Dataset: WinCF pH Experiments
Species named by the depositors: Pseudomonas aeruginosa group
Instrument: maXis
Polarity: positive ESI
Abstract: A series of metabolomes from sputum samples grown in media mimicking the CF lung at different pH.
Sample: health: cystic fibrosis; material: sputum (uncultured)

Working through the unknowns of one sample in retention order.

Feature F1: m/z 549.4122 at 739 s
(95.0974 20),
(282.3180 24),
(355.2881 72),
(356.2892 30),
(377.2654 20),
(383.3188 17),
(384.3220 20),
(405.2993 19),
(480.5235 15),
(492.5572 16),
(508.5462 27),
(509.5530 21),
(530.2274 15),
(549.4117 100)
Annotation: Ion formula C31H58NaO6+; adduct and structure open. This ion alone may not settle the call. Some main peaks are unassigned, so the spectrum may be mixed.

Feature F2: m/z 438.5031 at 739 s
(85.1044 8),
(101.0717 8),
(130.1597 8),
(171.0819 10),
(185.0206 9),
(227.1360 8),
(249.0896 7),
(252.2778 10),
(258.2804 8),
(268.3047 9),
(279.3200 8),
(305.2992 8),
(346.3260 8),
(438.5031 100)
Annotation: Tentative composition C30H64N+.

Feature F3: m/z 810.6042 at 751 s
(146.9812 6),
(155.1159 10),
(184.0736 100),
(208.0000 7) C5H7NO6P+,
(255.2353 7),
(299.7500 11),
(338.2794 6) C17H41NO3P+,
(463.2554 6),
(520.2595 6),
(525.2999 7) C28H46O7P+,
(603.5356 7) C39H71O4+,
(650.5161 7),
(667.5781 10) C41H80O4P+ loss of C5H5NO4,
(733.4973 6)
Annotation: Tentative composition C46H85NO8P+. Class: Glycerophospholipids. (p = 0.65)

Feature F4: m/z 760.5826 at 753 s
(105.1103 6),
(110.1043 6),
(124.9981 5),
(146.9837 12) C4H4O4P+,
(183.7897 5),
(184.0751 100),
(184.1079 7),
(185.0742 13),
(186.0712 6),
(322.3627 5),
(379.8117 5),
(577.5052 5),
(669.5469 7),
(760.5726 10)
Annotation: Likely the lipid PC 34:1 (C42H82NO8P, [M+H]+). (p = 0.75)

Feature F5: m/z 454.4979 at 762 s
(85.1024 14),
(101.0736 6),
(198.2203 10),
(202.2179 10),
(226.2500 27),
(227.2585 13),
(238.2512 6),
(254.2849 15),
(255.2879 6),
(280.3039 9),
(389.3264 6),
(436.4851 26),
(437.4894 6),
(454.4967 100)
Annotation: Tentative composition C30H64NO+.

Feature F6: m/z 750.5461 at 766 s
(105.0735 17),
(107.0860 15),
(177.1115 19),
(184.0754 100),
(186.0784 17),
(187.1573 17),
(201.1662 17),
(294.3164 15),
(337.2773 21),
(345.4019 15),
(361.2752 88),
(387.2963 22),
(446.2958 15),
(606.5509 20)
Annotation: Fragments with one fitting formula: 107.0860 C8H11+.

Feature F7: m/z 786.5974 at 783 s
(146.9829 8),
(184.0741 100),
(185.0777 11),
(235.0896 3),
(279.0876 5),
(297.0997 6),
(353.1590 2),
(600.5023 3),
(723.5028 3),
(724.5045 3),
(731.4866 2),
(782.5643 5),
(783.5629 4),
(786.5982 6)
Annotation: Tentative composition C44H85NO8P+. Class: Glycerophospholipids. (p = 0.81)

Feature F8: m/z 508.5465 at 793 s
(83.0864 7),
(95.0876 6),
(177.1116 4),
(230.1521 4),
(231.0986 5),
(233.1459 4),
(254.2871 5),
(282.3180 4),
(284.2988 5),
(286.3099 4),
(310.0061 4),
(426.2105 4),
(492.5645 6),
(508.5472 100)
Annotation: Tentative composition C34H70NO+. A better scan would help confirm this.

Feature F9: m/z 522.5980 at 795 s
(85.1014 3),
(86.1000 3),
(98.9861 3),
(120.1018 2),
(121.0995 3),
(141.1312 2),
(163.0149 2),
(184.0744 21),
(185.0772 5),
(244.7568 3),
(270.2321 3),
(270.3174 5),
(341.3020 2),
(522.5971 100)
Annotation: Fragments with one fitting formula: 120.1018 C5H14NO2+, 85.1014 C6H13+.

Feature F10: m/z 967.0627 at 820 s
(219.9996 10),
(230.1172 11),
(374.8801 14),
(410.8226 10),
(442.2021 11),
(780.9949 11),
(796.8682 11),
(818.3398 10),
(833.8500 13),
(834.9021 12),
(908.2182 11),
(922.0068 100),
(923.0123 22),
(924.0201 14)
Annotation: Mass differences fit C2H7N to 922.0068.
